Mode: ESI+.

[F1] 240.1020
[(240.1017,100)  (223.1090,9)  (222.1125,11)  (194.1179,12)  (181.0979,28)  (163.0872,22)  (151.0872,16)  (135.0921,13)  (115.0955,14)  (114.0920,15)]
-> Ion formula probably C15H14NO2+. This ion alone may not settle the call. Elutes at 424 s.

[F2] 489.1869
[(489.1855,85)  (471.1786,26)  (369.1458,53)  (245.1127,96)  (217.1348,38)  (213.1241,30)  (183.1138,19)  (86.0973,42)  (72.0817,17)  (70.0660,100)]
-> Neutral losses: H2O to 471.1786. Small ions: 86.0973 C5H12N+, 72.0817 C4H10N+, 70.0660 C4H8N+. Often a marker: 86.0973 (leucine or isoleucine immonium), 70.0660 (proline immonium); isomers are possible. Elutes at 423 s.

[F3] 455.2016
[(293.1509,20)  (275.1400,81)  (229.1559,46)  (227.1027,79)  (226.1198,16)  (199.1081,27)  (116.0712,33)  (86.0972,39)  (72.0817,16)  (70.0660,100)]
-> Neutral losses: C6H10O5 to 293.1509, C6H12O6 to 275.1400. Small ions: 116.0712 C5H10NO2+, 86.0972 C5H12N+, 72.0817 C4H10N+, 70.0660 C4H8N+. Often a marker: 86.0972 (leucine or isoleucine immonium), 70.0660 (proline immonium); isomers are possible. Elutes at 423 s.

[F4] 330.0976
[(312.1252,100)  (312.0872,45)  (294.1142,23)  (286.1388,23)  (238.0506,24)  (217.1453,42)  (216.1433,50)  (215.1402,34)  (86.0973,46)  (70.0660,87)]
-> Small ions: 86.0973 C5H12N+, 70.0660 C4H8N+. Often a marker: 86.0973 (leucine or isoleucine immonium), 70.0660 (proline immonium); isomers are possible. Elutes at 424 s.

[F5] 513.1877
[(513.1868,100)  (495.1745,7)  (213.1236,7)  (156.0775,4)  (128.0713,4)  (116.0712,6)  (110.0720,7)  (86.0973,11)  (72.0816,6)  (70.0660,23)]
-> Candidate ion formulas, none certain: C27H25N6O5+ (82% of fragment height). Small ions: 156.0775 C6H10N3O2+, 128.0713 C6H10NO2+, 116.0712 C5H10NO2+, 110.0720 C5H8N3+, 86.0973 C5H12N+, 72.0816 C4H10N+, 70.0660 C4H8N+. Often a marker: 110.0720 (histidine immonium), 86.0973 (leucine or isoleucine immonium), 70.0660 (proline immonium); isomers are possible. Elutes at 423 s.

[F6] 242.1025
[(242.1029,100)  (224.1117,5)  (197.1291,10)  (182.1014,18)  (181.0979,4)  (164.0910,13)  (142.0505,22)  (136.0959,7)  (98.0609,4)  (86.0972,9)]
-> Small ions: 142.0505 C6H8NO3+, 98.0609 C5H8NO+, 86.0972 C5H12N+. Often a marker: 86.0972 (leucine or isoleucine immonium); isomers are possible. Elutes at 422 s.

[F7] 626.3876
[(315.1686,18) [C13H23N4O5+]  (312.2294,39) [C16H30N3O3+]  (244.1302,100) [C10H18N3O4+]  (213.1607,84) [C11H21N2O2+]  (185.1658,28) [C10H21N2O+]  (169.0979,42) [C8H13N2O2+]  (110.0721,22) [C5H8N3+]  (86.0972,22) [C5H12N+]  (72.0817,24) [C4H10N+]  (70.0660,64) [C4H8N+]]
-> Ion formula probably C29H52N7O8+. Elutes at 422 s.

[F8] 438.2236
[(438.2276,100) [C21H32N3O7+ (precursor)]  (309.1823,15) [C16H25N2O4+]  (263.1761,48) [C15H23N2O2+]  (168.1389,42) [C10H18NO+]  (166.0618,15) [C7H8N3O2+]  (130.0868,11) [C6H12NO2+]  (130.0504,17) [C5H8NO3+]  (110.0719,13) [C5H8N3+]  (96.0452,40) [C5H6NO+]  (86.0972,26) [C5H12N+]]
-> Ion formula probably C21H32N3O7+. Elutes at 424 s.

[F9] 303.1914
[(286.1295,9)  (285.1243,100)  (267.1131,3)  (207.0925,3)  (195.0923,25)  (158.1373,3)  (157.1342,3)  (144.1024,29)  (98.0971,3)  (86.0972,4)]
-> Ion formula probably C14H27N2O5+. This spectrum alone may not be enough to confirm it. Some main peaks are unassigned, so the spectrum may be mixed. Elutes at 422 s.

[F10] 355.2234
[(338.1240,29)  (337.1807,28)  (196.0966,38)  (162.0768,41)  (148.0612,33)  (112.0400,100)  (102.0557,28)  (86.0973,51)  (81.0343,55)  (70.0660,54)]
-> Candidate ion formulas, none certain: C18H31N2O5+ (81% of fragment height). Small ions: 162.0768 C6H12NO4+, 148.0612 C5H10NO4+, 112.0400 C5H6NO2+, 102.0557 C4H8NO2+, 86.0973 C5H12N+, 81.0343 C5H5O+, 70.0660 C4H8N+. Often a marker: 86.0973 (leucine or isoleucine immonium), 70.0660 (proline immonium); isomers are possible. Elutes at 421 s.

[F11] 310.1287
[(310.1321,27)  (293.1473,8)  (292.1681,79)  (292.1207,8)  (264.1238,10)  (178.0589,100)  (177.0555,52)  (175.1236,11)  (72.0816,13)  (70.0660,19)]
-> C15H20NO6+; most likely C15H19NO6 as [M+H]+. No structure assigned. Some main peaks are unassigned, so the spectrum may be mixed. Elutes at 423 s.

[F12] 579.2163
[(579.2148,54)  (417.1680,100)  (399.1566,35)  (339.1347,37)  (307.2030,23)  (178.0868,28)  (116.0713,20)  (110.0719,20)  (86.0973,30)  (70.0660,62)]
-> Neutral losses: C6H12O6 to 399.1566. Small ions: 116.0713 C5H10NO2+, 110.0719 C5H8N3+, 86.0973 C5H12N+, 70.0660 C4H8N+. Often a marker: 110.0719 (histidine immonium), 86.0973 (leucine or isoleucine immonium), 70.0660 (proline immonium); isomers are possible. Elutes at 423 s.

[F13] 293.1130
[(293.1169,16) [C14H17N2O5+ (precursor)]  (276.1353,100)  (247.1086,57) [C13H15N2O3+ loss of CH2O2]  (219.1138,29) [C12H15N2O2+ loss of C2H2O3]  (191.1189,12) [C11H15N2O+]  (165.1029,37) [C9H13N2O+]  (152.0711,18) [C8H10NO2+]  (147.0922,50) [C9H11N2+]  (132.0813,20) [C9H10N+]  (120.0814,13) [C8H10N+]]
-> Ion formula probably C14H17N2O5+. Elutes at 424 s.

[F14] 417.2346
[(399.1597,7)  (247.1295,7) [C10H19N2O5+]  (217.1348,4)  (173.0927,8) [C7H13N2O3+]  (171.1135,19) [C8H15N2O2+]  (143.1185,14) [C7H15N2O+]  (116.0712,4) [C5H10NO2+]  (86.0972,100) [C5H12N+]  (72.0816,11) [C4H10N+]  (70.0660,29) [C4H8N+]]
-> Ion formula probably C18H33N4O7+. Elutes at 424 s.

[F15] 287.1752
[(287.1771,100) [C17H23N2O2+ (precursor)]  (227.1038,4)  (199.1084,9)  (178.0869,3)  (165.1029,5) [C9H13N2O+]  (144.1023,5) [C7H14NO2+]  (116.0713,10) [C5H10NO2+]  (105.0706,90) [C8H9+]  (86.0973,8) [C5H12N+]  (70.0660,7) [C4H8N+]]
-> Ion formula probably C17H23N2O2+. Elutes at 423 s.

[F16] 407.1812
[(407.1854,43) [C20H27N2O7+ (precursor)]  (371.2184,15)  (353.2081,14)  (323.1976,100) [C17H27N2O4+ loss of C3O3]  (248.1500,24) [C11H22NO5+]  (245.1868,9)  (230.1395,15) [C11H20NO4+]  (210.1130,11) [C11H16NO3+]  (164.1075,11) [C10H14NO+]  (86.0972,28) [C5H12N+]]
-> Ion formula probably C20H27N2O7+. This spectrum alone may not be enough to confirm it. Elutes at 424 s.

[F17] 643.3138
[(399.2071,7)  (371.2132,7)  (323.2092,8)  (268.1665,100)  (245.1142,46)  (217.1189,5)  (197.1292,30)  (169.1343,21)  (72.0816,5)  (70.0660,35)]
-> Small ions: 169.1343 C9H17N2O+, 70.0660 C4H8N+. Often a marker: 70.0660 (proline immonium); isomers are possible. Elutes at 422 s.

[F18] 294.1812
[(294.1835,63) [C15H24N3O3+ (precursor)]  (276.1328,100)  (258.1130,27)  (231.1136,32) [C13H15N2O2+ loss of C2H9NO]  (165.1027,32) [C9H13N2O+]  (147.0922,44) [C9H11N2+]  (136.0762,43) [C8H10NO+]  (116.0712,22) [C5H10NO2+]  (96.0451,60) [C5H6NO+]  (86.0972,45) [C5H12N+]]
-> Ion formula probably C15H24N3O3+. This ion alone may not settle the call. Elutes at 421 s.

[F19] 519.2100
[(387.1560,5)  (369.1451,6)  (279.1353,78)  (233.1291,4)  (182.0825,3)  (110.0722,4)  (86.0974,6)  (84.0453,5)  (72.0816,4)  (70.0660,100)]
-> Small ions: 86.0974 C5H12N+, 70.0660 C4H8N+. Often a marker: 70.0660 (proline immonium); isomers are possible. Elutes at 422 s.

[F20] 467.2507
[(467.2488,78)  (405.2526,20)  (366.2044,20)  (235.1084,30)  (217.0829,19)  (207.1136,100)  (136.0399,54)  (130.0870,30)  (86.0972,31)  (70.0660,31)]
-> Candidate ion formulas, none certain: C22H35N4O7+ (100% of fragment height). Small ions: 130.0870 C6H12NO2+, 86.0972 C5H12N+, 70.0660 C4H8N+. Often a marker: 86.0972 (leucine or isoleucine immonium), 70.0660 (proline immonium); isomers are possible. Elutes at 423 s.

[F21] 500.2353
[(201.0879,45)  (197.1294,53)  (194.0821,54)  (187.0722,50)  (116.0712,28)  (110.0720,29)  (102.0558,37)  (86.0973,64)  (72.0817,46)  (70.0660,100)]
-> Candidate ion formulas, none certain: C21H34N5O9+ (96% of fragment height). Small ions: 116.0712 C5H10NO2+, 110.0720 C5H8N3+, 102.0558 C4H8NO2+, 86.0973 C5H12N+, 72.0817 C4H10N+, 70.0660 C4H8N+. Often a marker: 110.0720 (histidine immonium), 86.0973 (leucine or isoleucine immonium), 70.0660 (proline immonium); isomers are possible. Elutes at 424 s.

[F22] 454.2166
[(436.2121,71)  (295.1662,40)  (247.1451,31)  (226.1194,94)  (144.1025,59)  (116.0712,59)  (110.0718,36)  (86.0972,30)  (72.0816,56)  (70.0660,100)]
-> Small ions: 144.1025 C7H14NO2+, 116.0712 C5H10NO2+, 110.0718 C5H8N3+, 86.0972 C5H12N+, 72.0816 C4H10N+, 70.0660 C4H8N+. Often a marker: 110.0718 (histidine immonium), 86.0972 (leucine or isoleucine immonium), 70.0660 (proline immonium); isomers are possible. Elutes at 425 s.

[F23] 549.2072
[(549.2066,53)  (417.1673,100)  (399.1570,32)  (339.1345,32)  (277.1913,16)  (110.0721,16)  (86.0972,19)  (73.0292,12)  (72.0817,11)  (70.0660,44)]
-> Neutral losses: C5H8O4 to 417.1673. Small ions: 110.0721 C5H8N3+, 86.0972 C5H12N+, 73.0292 C3H5O2+, 72.0817 C4H10N+, 70.0660 C4H8N+. Often a marker: 110.0721 (histidine immonium), 86.0972 (leucine or isoleucine immonium), 70.0660 (proline immonium); isomers are possible. Elutes at 424 s.

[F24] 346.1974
[(329.1188,18)  (310.0726,19)  (217.1350,17) [C13H17N2O+]  (158.0971,100) [C11H12N+]  (144.1023,28) [C7H14NO2+]  (111.0448,28) [C6H7O2+]  (88.0402,17) [C3H6NO2+]  (86.0973,45) [C5H12N+]  (72.0816,22) [C4H10N+]  (70.0660,21) [C4H8N+]]
-> Ion formula probably C15H28N3O6+. A better scan would help confirm this. Elutes at 422 s.
Structure candidates for C15H27N3O6 [M+H]+, most likely first: Val-Asp-Ile, CCC(C)C(NC(=O)C(CC(=O)O)NC(=O)C(N)C(C)C)C(=O)O: 11%; Leu-Asp-Val, CC(C)CC(N)C(=O)NC(CC(=O)O)C(=O)NC(C(=O)O)C(C)C: 5%; Asp-Leu-Val, CC(C)CC(NC(=O)C(N)CC(=O)O)C(=O)NC(C(=O)O)C(C)C: 4%; Asp-Ile-Val, CCC(C)C(NC(=O)C(N)CC(=O)O)C(=O)NC(C(=O)O)C(C)C: 3%; Ile-Asp-Val, CCC(C)C(N)C(=O)NC(CC(=O)O)C(=O)NC(C(=O)O)C(C)C: 3%; not listed: 74%

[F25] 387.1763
[(243.1348,40) [C11H19N2O4+]  (225.1237,24) [C11H17N2O3+]  (199.1446,38) [C10H19N2O2+]  (197.1289,27) [C10H17N2O2+]  (189.1240,44) [C8H17N2O3+]  (171.1499,72) [C9H19N2O+]  (144.1023,23) [C7H14NO2+]  (86.0972,100) [C5H12N+]  (72.0816,62) [C4H10N+]  (70.0660,23) [C4H8N+]]
-> Ion formula probably C17H27N2O8+. Elutes at 421 s.

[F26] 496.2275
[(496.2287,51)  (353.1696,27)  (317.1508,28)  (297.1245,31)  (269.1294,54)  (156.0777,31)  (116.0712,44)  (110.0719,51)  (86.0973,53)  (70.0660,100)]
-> Small ions: 156.0777 C6H10N3O2+, 116.0712 C5H10NO2+, 110.0719 C5H8N3+, 86.0973 C5H12N+, 70.0660 C4H8N+. Often a marker: 110.0719 (histidine immonium), 86.0973 (leucine or isoleucine immonium), 70.0660 (proline immonium); isomers are possible. Elutes at 422 s.

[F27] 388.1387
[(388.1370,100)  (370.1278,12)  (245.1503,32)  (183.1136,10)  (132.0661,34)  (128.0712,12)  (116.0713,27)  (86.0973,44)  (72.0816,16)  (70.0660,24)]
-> Small ions: 132.0661 C5H10NO3+, 128.0712 C6H10NO2+, 116.0713 C5H10NO2+, 86.0973 C5H12N+, 72.0816 C4H10N+, 70.0660 C4H8N+. Often a marker: 86.0973 (leucine or isoleucine immonium), 70.0660 (proline immonium); isomers are possible. Elutes at 425 s.

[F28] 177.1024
[(177.1028,100) [C10H13N2O+ (precursor)]  (159.0923,11) [C10H11N2+ loss of H2O]  (149.1078,24) [C9H13N2+ loss of CO]  (149.0603,3)  (148.1000,2)  (147.0922,11) [C9H11N2+ loss of CH2O]  (145.0289,33)  (135.0922,2) [C8H11N2+ loss of C2H2O]  (117.0340,4) [C8H5O+ loss of C2H8N2]  (81.0343,6) [C5H5O+ loss of C5H8N2]]
-> C10H13N2O+; most likely C10H12N2O as [M+H]+. No structure assigned. Elutes at 423 s.

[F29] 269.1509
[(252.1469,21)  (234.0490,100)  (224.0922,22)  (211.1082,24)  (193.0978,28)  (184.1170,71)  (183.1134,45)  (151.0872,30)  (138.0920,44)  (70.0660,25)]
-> Small ions: 151.0872 C8H11N2O+, 138.0920 C8H12NO+, 70.0660 C4H8N+. Often a marker: 70.0660 (proline immonium); isomers are possible. Elutes at 423 s.

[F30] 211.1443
[(211.1444,100) [C11H19N2O2+ (precursor)]  (193.0979,4)  (183.1499,3) [C10H19N2O+ loss of CO]  (168.0499,6)  (165.1027,14) [C9H13N2O+ loss of C2H6O]  (141.1027,3) [C7H13N2O+ loss of C4H6O]  (123.0922,9) [C7H11N2+ loss of C4H8O2]  (111.0923,4) [C6H11N2+]  (86.0972,5) [C5H12N+]  (70.0660,9) [C4H8N+]]
-> C11H19N2O2+; most likely C11H18N2O2 as [M+H]+. No structure assigned. Elutes at 421 s.

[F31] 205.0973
[(205.0980,100) [C11H13N2O2+ (precursor)]  (187.0878,6) [C11H11N2O+ loss of H2O]  (177.1030,25) [C10H13N2O+ loss of CO]  (160.0762,6) [C10H10NO+ loss of CH3NO]  (148.0761,5) [C9H10NO+ loss of C2H3NO]  (132.0813,12) [C9H10N+ loss of C2H3NO2]  (131.0497,6) [C9H7O+ loss of C2H6N2O]  (121.0654,11) [C8H9O+ loss of C3H4N2O]  (120.0813,70) [C8H10N+ loss of C3H3NO2]  (85.0292,5) [C4H5O2+]]
-> [M+H]+ of C11H12N2O2; a weak lead is O=C1CNC(=O)C(Cc2ccccc2)N1 or something close to it. Likely class: Carboxylic acids and derivatives. Elutes at 425 s.
Structure candidates for C11H12N2O2 [M+H]+, most likely first: O=C1CNC(=O)C(Cc2ccccc2)N1: 55%; not listed: 45%

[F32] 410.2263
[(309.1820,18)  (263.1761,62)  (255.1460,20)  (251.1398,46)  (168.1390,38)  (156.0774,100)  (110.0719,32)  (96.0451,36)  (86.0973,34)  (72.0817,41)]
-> Small ions: 168.1390 C10H18NO+, 156.0774 C6H10N3O2+, 110.0719 C5H8N3+, 96.0451 C5H6NO+, 86.0973 C5H12N+, 72.0817 C4H10N+. Often a marker: 110.0719 (histidine immonium), 86.0973 (leucine or isoleucine immonium); isomers are possible. Elutes at 424 s.

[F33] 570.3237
[(386.2068,18) [C18H30N2O7+•]  (324.2012,28) [C10H26N7O5+]  (301.1526,26) [C12H21N4O5+]  (244.1302,50) [C10H18N3O4+]  (226.1200,19) [C10H16N3O3+]  (155.0818,24) [C7H11N2O2+]  (110.0719,23) [C5H8N3+]  (86.0973,51) [C5H12N+]  (72.0817,25) [C4H10N+]  (70.0660,100) [C4H8N+]]
-> Ion formula probably C25H44N7O8+. This spectrum alone may not be enough to confirm it. Elutes at 423 s.

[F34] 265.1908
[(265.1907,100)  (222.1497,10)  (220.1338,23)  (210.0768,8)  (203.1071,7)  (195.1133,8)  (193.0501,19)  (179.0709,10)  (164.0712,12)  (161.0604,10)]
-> Neutral losses: C2H7N to 220.1338. Elutes at 422 s.

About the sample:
Source given for the study: cereal vinegar sediment (food)
Instrument: Q Exactive HF-X
Study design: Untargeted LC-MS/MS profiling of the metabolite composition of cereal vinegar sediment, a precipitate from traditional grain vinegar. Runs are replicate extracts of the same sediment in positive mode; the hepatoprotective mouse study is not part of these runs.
Material: cereal vinegar sediment
Method: positive mode, HSS T3, Q Exactive HF-X
Extract: 80% methanol
Data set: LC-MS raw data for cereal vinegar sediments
